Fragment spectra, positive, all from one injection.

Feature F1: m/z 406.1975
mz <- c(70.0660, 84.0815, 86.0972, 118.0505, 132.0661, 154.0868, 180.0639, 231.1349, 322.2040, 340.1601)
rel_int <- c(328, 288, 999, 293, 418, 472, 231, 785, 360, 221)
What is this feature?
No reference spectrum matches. Formula: undetermined. Low-mass fragments fit 154.0868 C8H12NO2+, 132.0661 C5H10NO3+, 118.0505 C4H8NO3+, 86.0972 C5H12N+, 84.0815 C5H10N+. Commonly read as 86.0972 (leucine or isoleucine immonium), 84.0815 (lysine or pipecolate immonium), though other structures fit. Observed at 5.8 min.

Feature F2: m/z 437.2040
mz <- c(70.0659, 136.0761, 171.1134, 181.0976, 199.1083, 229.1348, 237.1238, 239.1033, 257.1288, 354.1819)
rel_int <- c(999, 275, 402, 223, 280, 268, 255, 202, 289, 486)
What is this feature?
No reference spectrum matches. Formula: undetermined. Low-mass fragments fit 171.1134 C8H15N2O2+, 136.0761 C8H10NO+, 70.0659 C4H8N+. Commonly read as 136.0761 (tyrosine immonium), 70.0659 (proline immonium), though other structures fit. Observed at 5.8 min.

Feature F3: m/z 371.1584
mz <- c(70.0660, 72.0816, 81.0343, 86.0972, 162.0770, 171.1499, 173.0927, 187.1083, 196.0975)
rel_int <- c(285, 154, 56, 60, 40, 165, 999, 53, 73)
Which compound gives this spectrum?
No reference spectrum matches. Formula: undetermined. Low-mass fragments fit 173.0927 C7H13N2O3+, 171.1499 C9H19N2O+, 86.0972 C5H12N+, 81.0343 C5H5O+. Observed at 5.9 min.

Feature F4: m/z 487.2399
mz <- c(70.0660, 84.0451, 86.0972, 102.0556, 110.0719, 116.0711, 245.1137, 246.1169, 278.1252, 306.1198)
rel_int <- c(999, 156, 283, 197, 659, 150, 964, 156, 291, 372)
ion <- c("C4H8N+", "C4H6NO+", "C5H12N+", "C4H8NO2+", "C5H8N3+", "C5H10NO2+", "C10H17N2O5+", NA, "C11H20NO7+", "C12H20NO8+")
Annotation?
Ion formula probably C21H35N4O9+. Estimated probability 0.76. Observed at 5.9 min.

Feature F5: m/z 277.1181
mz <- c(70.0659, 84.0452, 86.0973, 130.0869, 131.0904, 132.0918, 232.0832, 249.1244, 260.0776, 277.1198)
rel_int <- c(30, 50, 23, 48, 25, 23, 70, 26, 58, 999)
ion <- c("C4H8N+", "C4H6NO+", "C5H12N+", "C6H12NO2+", NA, NA, NA, "C13H17N2O3+ (loss of CO)", NA, "C14H17N2O4+ (precursor)")
What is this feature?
Ion formula probably C14H17N2O4+. Estimated probability 0.62. Observed at 5.9 min.

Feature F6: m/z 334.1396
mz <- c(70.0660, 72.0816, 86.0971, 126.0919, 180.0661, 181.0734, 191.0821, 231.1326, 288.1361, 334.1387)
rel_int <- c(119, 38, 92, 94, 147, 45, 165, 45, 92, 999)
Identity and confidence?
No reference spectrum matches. Formula: undetermined. Neutral losses: CH2O2 to 288.1361. Low-mass fragments fit 126.0919 C7H12NO+, 86.0971 C5H12N+, 72.0816 C4H10N+. Commonly read as 86.0971 (leucine or isoleucine immonium), though other structures fit. Observed at 5.9 min.

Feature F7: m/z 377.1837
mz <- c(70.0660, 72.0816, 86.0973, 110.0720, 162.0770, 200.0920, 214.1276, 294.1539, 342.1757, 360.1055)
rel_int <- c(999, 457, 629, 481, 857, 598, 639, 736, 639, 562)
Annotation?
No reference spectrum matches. Formula: undetermined. Low-mass fragments fit 162.0770 C6H12NO4+, 110.0720 C5H8N3+, 86.0973 C5H12N+, 72.0816 C4H10N+. Commonly read as 110.0720 (histidine immonium), 86.0973 (leucine or isoleucine immonium), though other structures fit. Observed at 6.0 min.

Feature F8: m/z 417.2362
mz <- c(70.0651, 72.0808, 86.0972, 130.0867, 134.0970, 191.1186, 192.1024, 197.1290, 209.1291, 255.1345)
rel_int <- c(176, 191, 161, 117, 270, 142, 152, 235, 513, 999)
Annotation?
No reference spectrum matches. Formula: undetermined. Low-mass fragments fit 134.0970 C9H12N+, 130.0867 C6H12NO2+, 86.0972 C5H12N+, 72.0808 C4H10N+, 70.0651 C4H8N+. Commonly read as 86.0972 (leucine or isoleucine immonium), 70.0651 (proline immonium), though other structures fit. Observed at 6.0 min.

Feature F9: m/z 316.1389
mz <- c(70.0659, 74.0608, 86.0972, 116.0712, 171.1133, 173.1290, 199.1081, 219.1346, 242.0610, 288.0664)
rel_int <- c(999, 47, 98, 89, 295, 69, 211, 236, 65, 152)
ion <- c("C4H8N+", "C3H8NO+", "C5H12N+", "C5H10NO2+", NA, NA, NA, NA, NA, NA)
What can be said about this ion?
Ion formula probably C14H22NO7+. Another ion of the same compound would help confirm this. Estimated probability 0.73. Observed at 6.0 min.

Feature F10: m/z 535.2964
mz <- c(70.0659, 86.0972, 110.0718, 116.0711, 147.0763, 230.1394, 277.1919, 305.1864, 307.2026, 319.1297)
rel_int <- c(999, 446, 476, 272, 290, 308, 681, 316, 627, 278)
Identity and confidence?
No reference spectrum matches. Formula: undetermined. Low-mass fragments fit 116.0711 C5H10NO2+, 110.0718 C5H8N3+, 86.0972 C5H12N+, 70.0659 C4H8N+. Commonly read as 110.0718 (histidine immonium), 86.0972 (leucine or isoleucine immonium), 70.0659 (proline immonium), though other structures fit. Observed at 6.0 min.

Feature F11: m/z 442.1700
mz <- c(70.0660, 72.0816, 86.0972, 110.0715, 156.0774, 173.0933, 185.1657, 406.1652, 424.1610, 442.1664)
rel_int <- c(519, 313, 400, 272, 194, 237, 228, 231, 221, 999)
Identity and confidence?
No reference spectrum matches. Formula: undetermined. Neutral losses: H2O to 424.1610. Low-mass fragments fit 173.0933 C7H13N2O3+, 156.0774 C6H10N3O2+, 110.0715 C5H8N3+, 86.0972 C5H12N+, 72.0816 C4H10N+. Commonly read as 110.0715 (histidine immonium), 86.0972 (leucine or isoleucine immonium), though other structures fit. Observed at 6.0 min.

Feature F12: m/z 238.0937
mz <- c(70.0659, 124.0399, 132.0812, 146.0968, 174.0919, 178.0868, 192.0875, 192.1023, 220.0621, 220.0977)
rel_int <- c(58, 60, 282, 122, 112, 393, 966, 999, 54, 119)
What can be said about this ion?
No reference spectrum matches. Formula: undetermined. Low-mass fragments fit 146.0968 C10H12N+, 132.0812 C9H10N+, 70.0659 C4H8N+. Observed at 6.0 min.

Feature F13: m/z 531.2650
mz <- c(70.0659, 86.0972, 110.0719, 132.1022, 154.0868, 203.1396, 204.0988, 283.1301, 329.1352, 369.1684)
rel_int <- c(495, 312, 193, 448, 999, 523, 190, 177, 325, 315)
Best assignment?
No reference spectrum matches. Formula: undetermined. Low-mass fragments fit 154.0868 C8H12NO2+, 132.1022 C6H14NO2+, 110.0719 C5H8N3+, 86.0972 C5H12N+, 70.0659 C4H8N+. Commonly read as 110.0719 (histidine immonium), 86.0972 (leucine or isoleucine immonium), 70.0659 (proline immonium), though other structures fit. Observed at 6.0 min.

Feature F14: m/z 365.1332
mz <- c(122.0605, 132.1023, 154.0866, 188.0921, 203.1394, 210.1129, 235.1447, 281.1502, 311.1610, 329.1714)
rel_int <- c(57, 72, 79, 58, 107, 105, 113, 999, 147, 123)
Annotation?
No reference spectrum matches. Tentative formulas, best first: C17H21N2O7+ (score 0.32, explains 81%). Low-mass fragments fit 154.0866 C8H12NO2+, 132.1023 C6H14NO2+, 122.0605 C7H8NO+. Observed at 6.0 min.

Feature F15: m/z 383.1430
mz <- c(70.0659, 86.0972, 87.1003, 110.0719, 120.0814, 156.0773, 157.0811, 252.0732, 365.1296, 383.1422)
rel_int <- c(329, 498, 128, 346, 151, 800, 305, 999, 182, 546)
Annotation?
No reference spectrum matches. Formula: undetermined. Low-mass fragments fit 156.0773 C6H10N3O2+, 120.0814 C8H10N+, 110.0719 C5H8N3+, 86.0972 C5H12N+, 70.0659 C4H8N+. Commonly read as 120.0814 (phenylalanine immonium), 110.0719 (histidine immonium), 86.0972 (leucine or isoleucine immonium), though other structures fit. Observed at 6.0 min.

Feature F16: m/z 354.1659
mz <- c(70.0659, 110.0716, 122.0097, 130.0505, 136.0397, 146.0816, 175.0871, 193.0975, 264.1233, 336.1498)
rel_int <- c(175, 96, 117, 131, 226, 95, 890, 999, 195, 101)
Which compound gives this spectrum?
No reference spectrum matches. Tentative formulas, best first: C16H24N3O6+ (score 0.90, explains 82%). If C16H24N3O6+: fragments: 264.1233 C14H18NO4+, 193.0975 C10H13N2O2+, 175.0871 C10H11N2O+, 146.0816 C6H12NO3+, 136.0397 C7H6NO2+, 130.0505 C5H8NO3+, 122.0097 C2H4NO5+, 110.0716 C5H8N3+, 70.0659 C4H8N+. Observed at 6.0 min.

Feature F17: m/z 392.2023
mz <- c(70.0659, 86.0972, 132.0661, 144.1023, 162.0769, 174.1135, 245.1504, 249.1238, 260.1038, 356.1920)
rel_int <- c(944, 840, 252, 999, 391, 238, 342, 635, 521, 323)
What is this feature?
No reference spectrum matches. Tentative formulas, best first: C16H30N3O8+ (score 0.54, explains 88%). If C16H30N3O8+: fragments: 260.1038 C13H14N3O3+, 249.1238 C13H17N2O3+, 245.1504 C11H21N2O4+, 174.1135 C8H16NO3+, 162.0769 C6H12NO4+, 144.1023 C7H14NO2+, 132.0661 C5H10NO3+, 86.0972 C5H12N+, 70.0659 C4H8N+. Observed at 6.0 min.

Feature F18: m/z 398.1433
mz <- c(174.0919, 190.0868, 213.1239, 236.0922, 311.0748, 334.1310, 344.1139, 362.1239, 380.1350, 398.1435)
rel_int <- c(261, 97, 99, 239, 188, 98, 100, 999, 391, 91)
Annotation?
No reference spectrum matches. Formula: undetermined. Neutral losses: H2O to 380.1350, 2 H2O to 362.1239, C6H10O5 to 236.0922. Observed at 6.0 min.

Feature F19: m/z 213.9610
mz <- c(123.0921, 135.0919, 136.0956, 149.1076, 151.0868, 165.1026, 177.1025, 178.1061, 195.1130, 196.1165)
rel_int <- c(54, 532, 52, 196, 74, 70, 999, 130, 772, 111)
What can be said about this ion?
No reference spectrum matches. Formula: undetermined. Observed at 6.0 min.

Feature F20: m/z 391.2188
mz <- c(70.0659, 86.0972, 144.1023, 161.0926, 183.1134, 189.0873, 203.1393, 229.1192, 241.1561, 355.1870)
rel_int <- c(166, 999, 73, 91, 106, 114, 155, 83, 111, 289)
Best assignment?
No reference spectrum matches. Tentative formulas, best first: C16H31N4O7+ (score 0.23, explains 85%). Low-mass fragments fit 161.0926 C6H13N2O3+, 144.1023 C7H14NO2+, 86.0972 C5H12N+, 70.0659 C4H8N+. Commonly read as 86.0972 (leucine or isoleucine immonium), 70.0659 (proline immonium), though other structures fit. Observed at 6.0 min.

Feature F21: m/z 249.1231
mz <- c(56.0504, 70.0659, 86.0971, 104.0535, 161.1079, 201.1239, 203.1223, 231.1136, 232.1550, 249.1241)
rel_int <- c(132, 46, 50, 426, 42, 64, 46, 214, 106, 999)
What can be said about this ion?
Ion C13H17N2O3+, likely [M+H]+ of C13H16N2O3; structure open. Observed at 6.0 min.

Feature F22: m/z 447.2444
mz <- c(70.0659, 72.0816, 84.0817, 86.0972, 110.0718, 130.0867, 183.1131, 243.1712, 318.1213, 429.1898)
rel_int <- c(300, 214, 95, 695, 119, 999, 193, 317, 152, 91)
ion <- c("C4H8N+", "C4H10N+", "C5H10N+", "C5H12N+", "C5H8N3+", "C6H12NO2+", "C9H15N2O2+", "C12H23N2O3+", "C16H18N2O5+•", NA)
What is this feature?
Ion C19H35N4O8+, likely [M+H]+ of C19H34N4O8; structure open. This scan alone may not settle the call. Estimated probability 0.76. Observed at 6.1 min.

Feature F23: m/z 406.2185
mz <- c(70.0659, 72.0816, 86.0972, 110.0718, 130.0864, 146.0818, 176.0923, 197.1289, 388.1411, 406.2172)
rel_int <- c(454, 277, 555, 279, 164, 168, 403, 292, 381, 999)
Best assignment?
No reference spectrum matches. Tentative formulas, best first: C17H32N3O8+ (score 0.16, explains 89%). Low-mass fragments fit 146.0818 C6H12NO3+, 130.0864 C6H12NO2+, 110.0718 C5H8N3+, 86.0972 C5H12N+, 72.0816 C4H10N+, 70.0659 C4H8N+. Commonly read as 110.0718 (histidine immonium), 86.0972 (leucine or isoleucine immonium), 70.0659 (proline immonium), though other structures fit. Observed at 6.1 min.

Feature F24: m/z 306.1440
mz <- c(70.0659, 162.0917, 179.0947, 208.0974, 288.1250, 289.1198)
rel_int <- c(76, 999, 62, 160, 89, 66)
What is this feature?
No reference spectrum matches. Tentative formulas, best first: C15H20N3O4+ (score 0.83, explains 84%). Top candidate: [M+H]+ of C15H19N3O4. If C15H20N3O4+: main product ions: 289.1198 C15H17N2O4+, 208.0974 C11H14NO3+, 162.0917 C10H12NO+, 70.0659 C4H8N+. Observed at 6.1 min.

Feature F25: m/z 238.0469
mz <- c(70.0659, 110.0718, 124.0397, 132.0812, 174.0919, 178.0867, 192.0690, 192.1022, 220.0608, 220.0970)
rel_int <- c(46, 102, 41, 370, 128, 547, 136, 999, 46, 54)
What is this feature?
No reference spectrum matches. Formula: undetermined. Observed at 6.1 min.

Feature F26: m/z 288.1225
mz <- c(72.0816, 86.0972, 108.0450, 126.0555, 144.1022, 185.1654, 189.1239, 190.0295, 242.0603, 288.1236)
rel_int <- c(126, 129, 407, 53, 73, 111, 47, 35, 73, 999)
ion <- c("C4H10N+", "C5H12N+", "C6H6NO+", "C6H8NO2+", NA, NA, NA, NA, NA, "C16H18NO4+ (precursor)")
What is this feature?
Ion formula probably C16H18NO4+. Estimated probability 0.65. Observed at 6.1 min.

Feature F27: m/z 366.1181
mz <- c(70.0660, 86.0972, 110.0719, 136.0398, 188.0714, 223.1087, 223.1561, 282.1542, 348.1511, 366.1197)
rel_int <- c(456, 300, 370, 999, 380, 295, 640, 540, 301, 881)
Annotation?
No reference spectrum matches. Formula: undetermined. Low-mass fragments fit 110.0719 C5H8N3+, 86.0972 C5H12N+. Commonly read as 110.0719 (histidine immonium), 86.0972 (leucine or isoleucine immonium), though other structures fit. Observed at 6.2 min.

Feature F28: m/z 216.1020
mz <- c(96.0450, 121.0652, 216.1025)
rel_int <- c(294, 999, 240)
ion <- c("C5H6NO+", "C8H9O+ (loss of C5H5NO)", "C13H14NO2+ (precursor)")
Best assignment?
Ion C13H14NO2+, likely [M+H]+ of C13H13NO2; structure open. Estimated probability 0.81. Observed at 6.2 min.

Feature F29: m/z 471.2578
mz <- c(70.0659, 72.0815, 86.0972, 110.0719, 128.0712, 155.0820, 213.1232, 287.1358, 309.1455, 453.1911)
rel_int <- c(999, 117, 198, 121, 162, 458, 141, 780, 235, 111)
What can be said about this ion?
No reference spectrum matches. Tentative formulas, best first: C23H36N4NaO5+ (score 0.08, explains 85%). Low-mass fragments fit 155.0820 C7H11N2O2+, 128.0712 C6H10NO2+, 110.0719 C5H8N3+, 86.0972 C5H12N+, 72.0815 C4H10N+, 70.0659 C4H8N+. Commonly read as 86.0972 (leucine or isoleucine immonium), 70.0659 (proline immonium), though other structures fit. Observed at 6.3 min.

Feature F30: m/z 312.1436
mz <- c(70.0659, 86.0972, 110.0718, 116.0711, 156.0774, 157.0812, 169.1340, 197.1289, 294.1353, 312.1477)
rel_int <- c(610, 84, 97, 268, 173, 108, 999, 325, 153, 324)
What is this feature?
Ion formula probably C15H22NO6+. This spectrum alone may not be enough to confirm it. Observed at 6.3 min.

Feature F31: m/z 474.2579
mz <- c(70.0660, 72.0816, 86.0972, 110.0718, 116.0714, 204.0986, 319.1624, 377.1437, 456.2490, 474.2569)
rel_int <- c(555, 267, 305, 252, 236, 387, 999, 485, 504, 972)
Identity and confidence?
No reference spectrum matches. Formula: undetermined. Neutral losses: H2O to 456.2490. Low-mass fragments fit 116.0714 C5H10NO2+, 110.0718 C5H8N3+, 86.0972 C5H12N+. Commonly read as 110.0718 (histidine immonium), 86.0972 (leucine or isoleucine immonium), though other structures fit. Observed at 6.3 min.

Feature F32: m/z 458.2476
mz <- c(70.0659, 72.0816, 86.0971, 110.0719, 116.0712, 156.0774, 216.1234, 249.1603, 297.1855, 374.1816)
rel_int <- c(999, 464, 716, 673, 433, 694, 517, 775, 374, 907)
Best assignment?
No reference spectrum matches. Formula: undetermined. Low-mass fragments fit 156.0774 C6H10N3O2+, 116.0712 C5H10NO2+, 110.0719 C5H8N3+, 86.0971 C5H12N+, 72.0816 C4H10N+, 70.0659 C4H8N+. Commonly read as 110.0719 (histidine immonium), 86.0971 (leucine or isoleucine immonium), 70.0659 (proline immonium), though other structures fit. Observed at 6.3 min.

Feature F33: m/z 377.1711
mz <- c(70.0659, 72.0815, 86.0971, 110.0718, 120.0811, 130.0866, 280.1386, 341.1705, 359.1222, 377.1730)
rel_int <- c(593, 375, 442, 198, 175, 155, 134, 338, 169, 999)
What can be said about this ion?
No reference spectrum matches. Formula: undetermined. Low-mass fragments fit 130.0866 C6H12NO2+, 120.0811 C8H10N+, 110.0718 C5H8N3+, 86.0971 C5H12N+, 72.0815 C4H10N+, 70.0659 C4H8N+. Commonly read as 120.0811 (phenylalanine immonium), 110.0718 (histidine immonium), 86.0971 (leucine or isoleucine immonium), though other structures fit. Observed at 6.3 min.

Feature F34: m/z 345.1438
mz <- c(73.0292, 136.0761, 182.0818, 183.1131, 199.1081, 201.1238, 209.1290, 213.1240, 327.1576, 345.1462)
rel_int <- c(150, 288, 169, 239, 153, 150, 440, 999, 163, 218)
ion <- c("C3H5O2+", "C8H10NO+", "C9H12NO3+", "C9H15N2O2+", "C9H15N2O3+", NA, "C11H17N2O2+", "C10H17N2O3+", NA, "C18H21N2O5+ (precursor)")
Identity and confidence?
Ion formula probably C18H21N2O5+. Another ion of the same compound would help confirm this. Estimated probability 0.57. Observed at 6.3 min.

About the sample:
Source given for the study: cereal vinegar sediment (food)
MS platform: Q Exactive HF-X
Study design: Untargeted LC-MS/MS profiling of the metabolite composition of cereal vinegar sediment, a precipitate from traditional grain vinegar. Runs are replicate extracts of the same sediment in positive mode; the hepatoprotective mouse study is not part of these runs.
Sample: material: cereal vinegar sediment; extract: 80% methanol; method: positive mode, HSS T3, Q Exactive HF-X
Study: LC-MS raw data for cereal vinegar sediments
